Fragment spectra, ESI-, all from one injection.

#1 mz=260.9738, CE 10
BIG PEAKS (33-100%): 260.9734 [precursor]
MID-SIZE PEAKS (8-33%): 216.9834 [C9H7Cl2O2- (loss of CO2)]
SMALL PEAKS (0-8%): 233.9701	217.9853	231.9705 [C9H6Cl2O3-•]	127.8697	233.9853	243.9706 [C10H6Cl2O3-•]	178.0507	243.0086
ID: Best ion formula, uncertain: C10H7Cl2O4-.
Chance of each structure for C10H8Cl2O4 [M-H]-: 2,6-dichloro-3-methoxycarbonyl-4-methylbenzoic acid, COC(=O)c1c(C)cc(Cl)c(C(=O)O)c1Cl 11% | 3,6-dichloro-4-methoxycarbonyl-2-methylbenzoic acid, COC(=O)c1cc(Cl)c(C(=O)O)c(C)c1Cl 4% | other 85%

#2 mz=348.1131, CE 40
BIG PEAKS (33-100%): 348.1124 [precursor]	124.0072 [C2H6NO3S-]
MID-SIZE PEAKS (8-33%): 145.0617	79.9572	234.0807 [C9H16NO4S-]	304.1225 [C13H22NO5S- (loss of CO2)]	106.9807 [C2H3O3S-]	330.1021 [C14H20NO6S- (loss of H2O)]
SMALL PEAKS (0-8%): 80.9650 [HO3S-]	127.0511
ID: Ion C14H22NO7S-, likely [M-H]- of C14H23NO7S; structure open.

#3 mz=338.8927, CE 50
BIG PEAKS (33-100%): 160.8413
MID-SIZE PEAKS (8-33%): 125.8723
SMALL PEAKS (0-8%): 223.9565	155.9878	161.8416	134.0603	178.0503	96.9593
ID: Likely inorganic or metal-containing ion.

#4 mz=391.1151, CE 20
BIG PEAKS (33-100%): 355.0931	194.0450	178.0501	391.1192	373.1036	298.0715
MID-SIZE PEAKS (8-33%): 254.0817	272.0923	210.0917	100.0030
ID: Precursor loses H2O to 373.1036, 2 H2O to 355.0931. Tentative formulas, best first: C18H19N2O8-, score 0.85. The first would be C18H20N2O8 as [M-H]-. Assuming C18H19N2O8-: main product ions: 373.1036 C18H17N2O7-, 355.0931 C18H15N2O6-, 298.0715 C16H12NO5-, 272.0923 C15H14NO4-, 254.0817 C15H12NO3-, 210.0917 C14H12NO-, 194.0450 C9H8NO4-, 178.0501 C9H8NO3-, 100.0030 C3H2NO3-.

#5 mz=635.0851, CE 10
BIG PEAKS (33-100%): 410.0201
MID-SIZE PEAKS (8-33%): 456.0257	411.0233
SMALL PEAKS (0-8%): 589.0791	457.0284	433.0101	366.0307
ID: Tentative formulas, best first: C22H23N2O20-, score 0.20.

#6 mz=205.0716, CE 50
BIG PEAKS (33-100%): 115.0759 [C6H11O2- (loss of C2H2O4)]	125.0238 [C6H5O3- (loss of C2H8O3)]	72.9925 [C2HO3-]	72.9376
MID-SIZE PEAKS (8-33%): 69.0340 [C4H5O-]	98.9407	129.0551 [C6H9O3- (loss of C2H4O3)]	79.9567	87.0446 [C4H7O2-]	81.0704 [C6H9-]
ID: Ion C8H13O6-, likely [M-H]- of C8H14O6; structure open.

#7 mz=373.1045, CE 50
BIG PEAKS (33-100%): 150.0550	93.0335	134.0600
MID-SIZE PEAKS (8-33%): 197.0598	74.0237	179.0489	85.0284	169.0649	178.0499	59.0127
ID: Fragments with one fitting formula: 74.0237 C2H4NO2-, 59.0127 C2H3O2-. Tentative formulas, best first: C18H17N2O7-, score 0.45.

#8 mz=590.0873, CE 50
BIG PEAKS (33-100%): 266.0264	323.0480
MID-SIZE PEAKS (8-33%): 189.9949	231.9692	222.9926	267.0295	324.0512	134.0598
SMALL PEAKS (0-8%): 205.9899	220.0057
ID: Unassigned.

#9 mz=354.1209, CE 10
BIG PEAKS (33-100%): 354.1198 [precursor]
SMALL PEAKS (0-8%): 113.0242 [C5H5O3-]	175.0247 [C6H7O6-]	187.0072
ID: Best ion formula, uncertain: C16H20NO8-.

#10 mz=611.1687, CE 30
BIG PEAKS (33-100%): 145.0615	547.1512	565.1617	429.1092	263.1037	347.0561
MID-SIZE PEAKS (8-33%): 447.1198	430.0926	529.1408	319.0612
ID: Precursor loses CH2O2 to 565.1617, CH2O2 + H2O to 547.1512. Fragments with one fitting formula: 145.0615 C5H9N2O3-. Tentative formulas, best first: C33H27N2O10-, score 0.19.

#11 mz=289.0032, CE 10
BIG PEAKS (33-100%): 289.0027 [precursor]	209.0456 [C10H9O5- (loss of SO3)]
SMALL PEAKS (0-8%): 96.9600
ID: The ion is C10H9O8S-. This scan alone may not settle the call.

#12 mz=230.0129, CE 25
BIG PEAKS (33-100%): 142.0327 [C6H8NOS- (loss of C2O4)]	114.0014 [C4H4NOS-]	230.0126 [precursor]	186.0227 [C7H8NO3S- (loss of CO2)]
MID-SIZE PEAKS (8-33%): 108.0449 [C6H6NO-]	96.0449 [C5H6NO-]
SMALL PEAKS (0-8%): 143.0362	186.1132	82.0293	101.0603
ID: [M-H]- of C8H9NO5S; best candidate, uncertain: O=C(O)C1CSC2(C(=O)O)CCC(=O)N12. Likely class: Carboxylic acids and derivatives.
Chance of each structure for C8H9NO5S [M-H]-: O=C(O)C1CSC2(C(=O)O)CCC(=O)N12 54% | other 46%

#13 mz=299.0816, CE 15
BIG PEAKS (33-100%): 263.1040 [C13H15N2O4- (loss of HCl)]
MID-SIZE PEAKS (8-33%): 145.0618 [C5H9N2O3- from *NC(CCC(N)=O)C(=O)O]
SMALL PEAKS (0-8%): 264.1073	245.0934
ID: Likely Phenylacetylglutamine, NC(=O)CCC(NC(=O)Cc1ccccc1)C(=O)O (C13H16N2O4, [M+Cl]-).
Chance of each structure for C13H16N2O4 [M+Cl]-: Phenylacetylglutamine, NC(=O)CCC(NC(=O)Cc1ccccc1)C(=O)O 84% | Phenylacetylisoglutamine, NC(=O)C(CCC(=O)O)NC(=O)Cc1ccccc1 6% | other 10%

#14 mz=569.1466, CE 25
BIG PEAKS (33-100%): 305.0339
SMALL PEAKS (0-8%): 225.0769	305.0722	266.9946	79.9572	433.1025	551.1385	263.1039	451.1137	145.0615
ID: Unknown.

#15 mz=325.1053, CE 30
BIG PEAKS (33-100%): 145.0618 [C5H9N2O3-]
MID-SIZE PEAKS (8-33%): 127.0512 [C5H7N2O2-]	179.0574 [C6H11O6-]	206.9894
SMALL PEAKS (0-8%): 307.0683	114.9515	128.0352 [C5H6NO3-]	178.9941 [C3H3N2O7-]	163.9832 [C3H2NO7-]	224.9998
ID: Ion C14H17N2O7-, likely [M-H]- of C14H18N2O7; structure open. Likely class: Carboxylic acids and derivatives.

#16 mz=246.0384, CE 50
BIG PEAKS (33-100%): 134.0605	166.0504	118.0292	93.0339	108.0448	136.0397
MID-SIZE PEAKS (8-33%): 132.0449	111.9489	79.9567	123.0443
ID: Unknown.

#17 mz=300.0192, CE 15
BIG PEAKS (33-100%): 300.0187 [precursor]
MID-SIZE PEAKS (8-33%): 220.0616 [C11H10NO4- (loss of SO3)]
SMALL PEAKS (0-8%): 176.0717 [C10H10NO2-]	256.0287 [C10H10NO5S- (loss of CO2)]	264.1074
ID: Ion C11H10NO7S-, likely [M-H]- of C11H11NO7S; structure open.
Chance of each structure for C11H11NO7S [M-H]-: 2-[[(E)-3-(3-sulfooxyphenyl)prop-2-enoyl]amino]acetic acid, O=C(O)CNC(=O)C=Cc1cccc(OS(=O)(=O)O)c1 15% | other 85%

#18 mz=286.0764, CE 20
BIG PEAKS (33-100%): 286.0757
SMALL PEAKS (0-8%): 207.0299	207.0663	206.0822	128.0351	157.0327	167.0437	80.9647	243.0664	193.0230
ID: Precursor loses C5H7NO3 to 157.0327. Tentative formulas, best first: C12H16NO5S-, score 0.57. The first would be C12H17NO5S as [M-H]-. Assuming C12H16NO5S-: assigned ions: 207.0663 C11H11O4-, 207.0299 C10H7O5-, 206.0822 C11H12NO3-, 157.0327 C7H9O2S-, 128.0351 C5H6NO3-, 80.9647 HO3S-.

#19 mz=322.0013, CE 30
BIG PEAKS (33-100%): 242.0436 [C11H9NNaO4- (loss of SO3)]	322.0006 [precursor]
MID-SIZE PEAKS (8-33%): 238.9998 [C8H8NaO5S- (loss of C3HNO2)]	248.0001 [C9H7NNaO4S- (loss of C2H2O3)]	199.0071 [C8H7O4S-]	250.9998 [C9H8NaO5S- (loss of C2HNO2)]	79.9573	213.0228 [C9H9O4S-]	278.0108 [C10H9NNaO5S- (loss of CO2)]	198.0537 [C10H9NNaO2-]
ID: Ion C11H9NNaO7S-, likely [M+Na-2H]- of C11H11NO7S; structure open. This ion alone may not settle the call.

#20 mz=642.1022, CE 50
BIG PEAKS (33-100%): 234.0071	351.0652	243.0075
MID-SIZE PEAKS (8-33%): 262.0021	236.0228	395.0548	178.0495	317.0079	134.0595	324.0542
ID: Tentative formulas, best first: C29H25NO14P-, score 0.09.

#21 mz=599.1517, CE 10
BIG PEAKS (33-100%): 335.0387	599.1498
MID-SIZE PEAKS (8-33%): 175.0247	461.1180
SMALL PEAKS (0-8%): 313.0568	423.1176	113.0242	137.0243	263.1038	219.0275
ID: Tentative formulas, best first: C21H32N2O16P-, score 0.08.

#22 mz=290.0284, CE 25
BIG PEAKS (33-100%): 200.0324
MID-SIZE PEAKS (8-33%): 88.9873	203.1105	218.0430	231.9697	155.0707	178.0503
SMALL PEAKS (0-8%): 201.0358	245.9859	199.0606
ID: Tentative formulas, best first: C9H12N3O4S2-, score 0.36.

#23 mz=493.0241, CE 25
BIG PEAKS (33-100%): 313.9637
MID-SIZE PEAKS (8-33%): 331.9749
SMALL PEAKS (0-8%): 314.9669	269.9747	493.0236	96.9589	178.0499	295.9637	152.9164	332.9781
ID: Likely inorganic or metal-containing ion.

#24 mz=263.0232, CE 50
BIG PEAKS (33-100%): 121.0289 [C7H5O2-]	150.0317 [C8H6O3-•]	168.0423 [C8H8O4-•]	153.0551 [C8H9O3-]	151.0398 [C8H7O3-]
MID-SIZE PEAKS (8-33%): 79.9567	136.0160 [C7H4O3-•]	137.0239 [C7H5O3-]	183.0658 [C9H11O4- (loss of SO3)]	138.0317 [C7H6O3-•]
ID: Best ion formula, uncertain: C9H11O7S-.
Chance of each structure for C9H12O7S [M-H]-: COc1cc(C(O)CO)ccc1OS(=O)(=O)O 16% | [5-(1,2-dihydroxyethyl)-2-methoxyphenyl] hydrogen sulfate, COc1ccc(C(O)CO)cc1OS(=O)(=O)O 3% | other 81%

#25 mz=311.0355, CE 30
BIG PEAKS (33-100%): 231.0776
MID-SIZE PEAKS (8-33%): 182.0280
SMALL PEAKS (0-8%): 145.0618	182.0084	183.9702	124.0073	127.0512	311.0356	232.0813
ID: Precursor loses SO3 to 231.0776. Tentative formulas, best first: C12H11N2O6S-, score 0.62. The first would be C12H12N2O6S as [M-H]-. Assuming C12H11N2O6S-: assigned ions: 231.0776 C12H11N2O3-, 182.0280 C8H8NO2S-.

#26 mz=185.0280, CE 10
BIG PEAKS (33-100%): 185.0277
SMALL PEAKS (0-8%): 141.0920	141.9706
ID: Best ion formula, uncertain: C8H9O3S-. This scan alone may not settle the call.

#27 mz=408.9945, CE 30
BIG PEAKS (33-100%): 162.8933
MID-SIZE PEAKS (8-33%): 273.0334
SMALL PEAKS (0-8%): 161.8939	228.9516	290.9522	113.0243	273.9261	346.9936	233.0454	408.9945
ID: Likely inorganic or metal-containing ion.

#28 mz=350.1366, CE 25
BIG PEAKS (33-100%): 315.0988 [C16H15N2O5- (loss of H2O + NH3)]
MID-SIZE PEAKS (8-33%): 271.1091 [C15H15N2O3- (loss of CH5NO3)]	332.1255 [C16H18N3O5- (loss of H2O)]	174.0561 [C10H8NO2-]	164.0716 [C9H10NO2-]
SMALL PEAKS (0-8%): 235.1089 [C12H15N2O3-]	145.0617 [C5H9N2O3-]	194.0540	217.0983	113.0243
ID: [M-H]- of C16H21N3O6; a weak lead is Asp-Ala-Phe, CC(NC(=O)C(N)CC(=O)O)C(=O)NC(Cc1ccccc1)C(=O)O or something close to it. Likely class: Polypeptides.
Chance of each structure for C16H21N3O6 [M-H]-: Asp-Ala-Phe, CC(NC(=O)C(N)CC(=O)O)C(=O)NC(Cc1ccccc1)C(=O)O 57% | other 43%

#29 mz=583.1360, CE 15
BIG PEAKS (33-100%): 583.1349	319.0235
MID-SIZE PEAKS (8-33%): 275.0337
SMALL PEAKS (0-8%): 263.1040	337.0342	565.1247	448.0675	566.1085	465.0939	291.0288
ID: Tentative formulas, best first: C31H23N2O10-, score 0.23.

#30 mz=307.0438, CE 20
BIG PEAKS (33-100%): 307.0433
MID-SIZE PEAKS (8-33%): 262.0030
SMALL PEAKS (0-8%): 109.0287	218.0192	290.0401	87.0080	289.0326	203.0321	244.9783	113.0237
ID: Precursor loses H2O to 289.0326. Fragments with one fitting formula: 87.0080 C3H3O3-.

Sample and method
Study organism: Homo sapiens
Title: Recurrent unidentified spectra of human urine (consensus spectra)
